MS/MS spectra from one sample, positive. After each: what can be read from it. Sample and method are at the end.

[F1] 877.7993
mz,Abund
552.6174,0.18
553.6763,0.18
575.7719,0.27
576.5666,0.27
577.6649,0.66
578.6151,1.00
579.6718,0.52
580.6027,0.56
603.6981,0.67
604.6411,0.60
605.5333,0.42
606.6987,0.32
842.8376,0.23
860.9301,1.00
Ion formula probably C54H105N2O6+. A better scan would help confirm this. RT = 28.0 min

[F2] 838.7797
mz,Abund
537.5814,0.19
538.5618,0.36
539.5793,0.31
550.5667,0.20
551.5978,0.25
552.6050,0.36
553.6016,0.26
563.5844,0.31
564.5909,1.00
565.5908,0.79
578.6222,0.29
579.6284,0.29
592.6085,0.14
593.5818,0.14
Ion formula probably C52H102NO6+. What was isolated is the M+2 isotope of that ion. RT = 28.1 min

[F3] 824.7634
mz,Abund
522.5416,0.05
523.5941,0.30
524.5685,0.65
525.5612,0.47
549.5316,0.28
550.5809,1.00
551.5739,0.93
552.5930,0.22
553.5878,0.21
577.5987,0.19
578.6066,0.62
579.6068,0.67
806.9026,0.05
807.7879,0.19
Ion formula probably C51H100NO6+. What was isolated is the M+2 isotope of that ion. RT = 27.8 min

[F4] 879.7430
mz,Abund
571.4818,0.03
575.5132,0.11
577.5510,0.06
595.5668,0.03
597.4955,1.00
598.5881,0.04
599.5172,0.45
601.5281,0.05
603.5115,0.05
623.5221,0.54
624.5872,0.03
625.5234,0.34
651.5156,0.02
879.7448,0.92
Ion formula C55H100NaO6+; adduct and structure open. A better scan would help confirm this. RT = 27.9 min

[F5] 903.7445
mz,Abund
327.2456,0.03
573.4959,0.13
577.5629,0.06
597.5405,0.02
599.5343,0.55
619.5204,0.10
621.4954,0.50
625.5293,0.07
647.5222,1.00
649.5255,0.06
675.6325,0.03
Ion formula C57H100NaO6+; adduct and structure open. A better scan would help confirm this. RT = 27.7 min

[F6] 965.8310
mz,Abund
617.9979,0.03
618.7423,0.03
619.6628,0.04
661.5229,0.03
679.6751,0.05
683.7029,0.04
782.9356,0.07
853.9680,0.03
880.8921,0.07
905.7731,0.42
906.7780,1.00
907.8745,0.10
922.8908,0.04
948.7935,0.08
Ion formula probably C61H109N2O6+. This ion alone may not settle the call. RT = 27.7 min

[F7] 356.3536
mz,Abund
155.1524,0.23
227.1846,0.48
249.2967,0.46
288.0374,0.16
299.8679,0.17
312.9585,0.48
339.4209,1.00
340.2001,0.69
Ion formula C22H46NO2+; adduct and structure open. Some main peaks are unassigned, so the spectrum may be mixed. RT = 27.6 min

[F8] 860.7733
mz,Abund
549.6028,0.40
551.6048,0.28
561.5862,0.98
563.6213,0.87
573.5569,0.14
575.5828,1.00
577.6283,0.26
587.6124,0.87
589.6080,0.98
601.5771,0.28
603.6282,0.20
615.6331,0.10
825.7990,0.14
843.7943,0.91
Ion formula probably C54H102NO6+. RT = 27.7 min

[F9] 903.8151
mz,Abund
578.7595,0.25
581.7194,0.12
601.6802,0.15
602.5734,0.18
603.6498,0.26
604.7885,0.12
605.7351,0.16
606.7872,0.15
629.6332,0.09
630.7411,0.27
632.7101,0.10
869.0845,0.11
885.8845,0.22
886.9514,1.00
Ion formula probably C56H107N2O6+. This ion alone may not settle the call. RT = 28.0 min

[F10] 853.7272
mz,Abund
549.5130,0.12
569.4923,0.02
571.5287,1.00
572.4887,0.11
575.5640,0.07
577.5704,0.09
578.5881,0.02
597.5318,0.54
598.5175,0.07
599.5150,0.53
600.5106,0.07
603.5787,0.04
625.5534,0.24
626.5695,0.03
Ion formula C53H98NaO6+; adduct and structure open. A better scan would help confirm this. RT = 27.8 min

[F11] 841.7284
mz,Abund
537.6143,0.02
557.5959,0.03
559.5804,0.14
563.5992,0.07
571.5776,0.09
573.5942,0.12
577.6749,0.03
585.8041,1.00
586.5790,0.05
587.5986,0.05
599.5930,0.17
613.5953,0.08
Ion formula C52H98NaO6+; adduct and structure open. A better scan would help confirm this. Some main peaks are unassigned, so the spectrum may be mixed. RT = 28.1 min

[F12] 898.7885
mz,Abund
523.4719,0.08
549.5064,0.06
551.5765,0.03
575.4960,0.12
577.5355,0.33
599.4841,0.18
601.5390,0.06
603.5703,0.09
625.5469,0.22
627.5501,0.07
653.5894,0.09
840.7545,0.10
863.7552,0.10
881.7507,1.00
Ion formula C57H104NO6+; adduct and structure open. RT = 27.6 min

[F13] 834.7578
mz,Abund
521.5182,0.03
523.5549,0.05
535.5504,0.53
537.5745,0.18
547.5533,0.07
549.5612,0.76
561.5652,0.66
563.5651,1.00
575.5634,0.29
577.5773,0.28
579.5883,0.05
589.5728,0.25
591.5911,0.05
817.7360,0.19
Ion formula probably C52H100NO6+. RT = 27.6 min

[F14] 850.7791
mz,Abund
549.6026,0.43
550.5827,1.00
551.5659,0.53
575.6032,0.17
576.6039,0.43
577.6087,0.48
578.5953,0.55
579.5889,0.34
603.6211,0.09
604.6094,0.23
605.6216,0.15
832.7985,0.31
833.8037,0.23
Ion formula probably C53H102NO6+. What was isolated is the M+2 isotope of that ion. RT = 27.8 min

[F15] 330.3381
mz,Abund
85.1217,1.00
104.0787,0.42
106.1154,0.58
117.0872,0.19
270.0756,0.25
Ion formula C20H44NO2+; adduct and structure open. Some main peaks are unassigned, so the spectrum may be mixed. RT = 28.1 min

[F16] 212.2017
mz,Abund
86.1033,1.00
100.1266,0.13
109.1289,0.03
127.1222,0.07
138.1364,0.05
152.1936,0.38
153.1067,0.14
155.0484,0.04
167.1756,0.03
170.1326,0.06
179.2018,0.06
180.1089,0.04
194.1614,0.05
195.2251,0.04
Ion formula probably C13H26NO+. Some main peaks are unassigned, so the spectrum may be mixed. RT = 27.7 min

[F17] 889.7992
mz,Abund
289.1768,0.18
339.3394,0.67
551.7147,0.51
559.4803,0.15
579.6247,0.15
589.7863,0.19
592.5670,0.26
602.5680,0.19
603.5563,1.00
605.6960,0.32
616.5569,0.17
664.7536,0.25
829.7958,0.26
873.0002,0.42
Ion formula C55H105N2O6+; adduct and structure open. This ion alone may not settle the call. RT = 27.8 min

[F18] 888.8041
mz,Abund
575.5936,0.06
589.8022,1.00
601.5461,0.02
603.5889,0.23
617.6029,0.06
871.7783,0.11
Ion formula probably C56H106NO6+. RT = 28.0 min

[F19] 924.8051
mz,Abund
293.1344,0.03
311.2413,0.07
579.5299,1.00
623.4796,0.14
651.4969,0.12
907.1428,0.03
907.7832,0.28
Ion formula probably C59H106NO6+. A better scan would help confirm this. RT = 28.0 min

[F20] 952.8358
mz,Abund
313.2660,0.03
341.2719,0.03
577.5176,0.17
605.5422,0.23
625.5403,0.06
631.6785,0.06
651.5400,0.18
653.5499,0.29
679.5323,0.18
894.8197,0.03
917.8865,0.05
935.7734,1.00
Ion formula C61H110NO6+; adduct and structure open. A better scan would help confirm this. Some main peaks are unassigned, so the spectrum may be mixed. RT = 28.1 min

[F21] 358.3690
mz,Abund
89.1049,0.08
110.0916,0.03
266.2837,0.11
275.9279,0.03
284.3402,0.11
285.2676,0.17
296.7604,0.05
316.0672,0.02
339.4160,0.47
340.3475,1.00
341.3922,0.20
Ion formula probably C22H48NO2+. Some main peaks are unassigned, so the spectrum may be mixed. RT = 28.0 min

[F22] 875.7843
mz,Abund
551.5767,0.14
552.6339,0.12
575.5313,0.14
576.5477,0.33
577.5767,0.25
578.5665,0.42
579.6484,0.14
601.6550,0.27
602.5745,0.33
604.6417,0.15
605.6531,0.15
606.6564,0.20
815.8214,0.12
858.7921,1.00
Ion formula probably C54H103N2O6+. A better scan would help confirm this. RT = 27.6 min

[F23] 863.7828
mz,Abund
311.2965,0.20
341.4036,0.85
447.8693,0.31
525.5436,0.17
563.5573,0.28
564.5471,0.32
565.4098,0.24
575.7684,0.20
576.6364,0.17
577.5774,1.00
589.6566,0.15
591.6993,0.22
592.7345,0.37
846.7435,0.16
Ion formula probably C53H103N2O6+. This ion alone may not settle the call. RT = 27.8 min

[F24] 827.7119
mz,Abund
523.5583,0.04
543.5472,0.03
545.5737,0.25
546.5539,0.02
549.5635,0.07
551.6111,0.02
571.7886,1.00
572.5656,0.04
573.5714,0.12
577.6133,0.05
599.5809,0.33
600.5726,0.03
Ion formula C51H96NaO6+; adduct and structure open. A better scan would help confirm this. Some main peaks are unassigned, so the spectrum may be mixed. RT = 27.8 min

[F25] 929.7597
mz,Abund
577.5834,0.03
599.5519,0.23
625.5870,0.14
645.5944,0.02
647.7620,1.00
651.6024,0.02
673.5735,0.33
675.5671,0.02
Ion formula C59H102NaO6+; adduct and structure open. A better scan would help confirm this. RT = 27.7 min

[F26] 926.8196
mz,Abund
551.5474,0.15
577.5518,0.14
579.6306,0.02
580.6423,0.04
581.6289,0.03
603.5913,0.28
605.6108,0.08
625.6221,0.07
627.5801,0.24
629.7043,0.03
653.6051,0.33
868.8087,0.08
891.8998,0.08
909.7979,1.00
Ion formula C59H108NO6+; adduct and structure open. A better scan would help confirm this. (p = 0.92). RT = 28.1 min.
Peak assignments: m/z 909.7979 C59H105O6+

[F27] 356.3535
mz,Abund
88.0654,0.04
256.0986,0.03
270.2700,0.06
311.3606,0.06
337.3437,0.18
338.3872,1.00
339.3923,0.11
Ion formula C22H46NO2+; adduct and structure open. Some main peaks are unassigned, so the spectrum may be mixed. RT = 28.1 min

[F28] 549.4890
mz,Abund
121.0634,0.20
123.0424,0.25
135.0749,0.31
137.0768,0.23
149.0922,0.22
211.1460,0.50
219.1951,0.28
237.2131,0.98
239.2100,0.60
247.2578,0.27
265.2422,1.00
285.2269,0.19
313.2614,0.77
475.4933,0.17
Ion formula C35H65O4+; adduct and structure open. A better scan would help confirm this. Some main peaks are unassigned, so the spectrum may be mixed. RT = 27.8 min

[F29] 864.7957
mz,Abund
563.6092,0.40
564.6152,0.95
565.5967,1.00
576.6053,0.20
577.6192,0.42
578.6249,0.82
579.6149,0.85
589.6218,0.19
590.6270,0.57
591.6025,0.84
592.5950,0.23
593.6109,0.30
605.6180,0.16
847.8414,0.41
Ion formula probably C54H104NO6+. What was isolated is the M+2 isotope of that ion. RT = 28.1 min

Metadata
Species: Homo sapiens
Instrument: LTQ Orbitrap Velos
Preparation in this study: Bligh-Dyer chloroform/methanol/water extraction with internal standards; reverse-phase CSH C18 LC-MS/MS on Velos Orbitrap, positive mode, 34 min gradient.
This injection: strain: HEK293T; material: cells; treatment: viral protein orf9c plasmid; time: 48 h
Dataset: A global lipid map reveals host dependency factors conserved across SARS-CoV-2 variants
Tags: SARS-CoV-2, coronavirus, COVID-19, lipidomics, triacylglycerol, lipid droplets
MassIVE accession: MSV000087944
